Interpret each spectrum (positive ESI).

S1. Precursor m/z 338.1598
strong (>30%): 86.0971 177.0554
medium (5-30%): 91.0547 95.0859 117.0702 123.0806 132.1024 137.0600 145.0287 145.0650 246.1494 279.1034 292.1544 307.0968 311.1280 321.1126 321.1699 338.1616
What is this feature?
C17H24NO6+; most likely C17H23NO6 as [M+H]+. No structure assigned. Retention time: 14.1 min.
Fragment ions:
86.0971 C5H12N+
91.0547 C7H7+
95.0859 C7H11+
117.0702 C9H9+
123.0806 C8H11O+
132.1024 C6H14NO2+
137.0600 C8H9O2+
145.0287 C9H5O2+
145.0650 C10H9O+
177.0554 C10H9O3+
246.1494 C15H20NO2+ (C2H4O4 lost)
338.1616 precursor

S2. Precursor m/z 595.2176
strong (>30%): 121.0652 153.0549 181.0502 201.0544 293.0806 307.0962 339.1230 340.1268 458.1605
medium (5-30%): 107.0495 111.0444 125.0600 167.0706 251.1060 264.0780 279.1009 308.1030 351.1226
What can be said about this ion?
Ion formula probably C32H35O11+. Another ion of the same compound would help confirm this. Retention time: 14.1 min.

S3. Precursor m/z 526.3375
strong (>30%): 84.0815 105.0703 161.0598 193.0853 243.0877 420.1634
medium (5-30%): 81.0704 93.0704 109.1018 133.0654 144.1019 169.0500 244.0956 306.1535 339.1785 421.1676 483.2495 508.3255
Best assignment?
Ion formula probably C28H48NO8+. Retention time: 14.1 min.
Fragment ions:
81.0704 C6H9+
84.0815 C5H10N+
93.0704 C7H9+
105.0703 C8H9+
109.1018 C8H13+
133.0654 C9H9O+
144.1019 C7H14NO2+
161.0598 C10H9O2+
169.0500 C8H9O4+
243.0877 C11H15O6+
244.0956 C11H16O6+•

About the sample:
Organism or sample type: Cyrtopodium glutiniferum
Instrument: Q Exactive Plus
Preparation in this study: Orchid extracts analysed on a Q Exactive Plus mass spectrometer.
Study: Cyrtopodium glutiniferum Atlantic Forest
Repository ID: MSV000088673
